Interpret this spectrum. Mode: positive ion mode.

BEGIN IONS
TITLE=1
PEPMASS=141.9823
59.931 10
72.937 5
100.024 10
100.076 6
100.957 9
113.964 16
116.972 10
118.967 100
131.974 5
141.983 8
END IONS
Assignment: Likely inorganic or metal-containing ion. Confidence 0.80. RT 12.9 min.

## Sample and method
Organism: Nasua nasua
Acquired on: Q Exactive
Run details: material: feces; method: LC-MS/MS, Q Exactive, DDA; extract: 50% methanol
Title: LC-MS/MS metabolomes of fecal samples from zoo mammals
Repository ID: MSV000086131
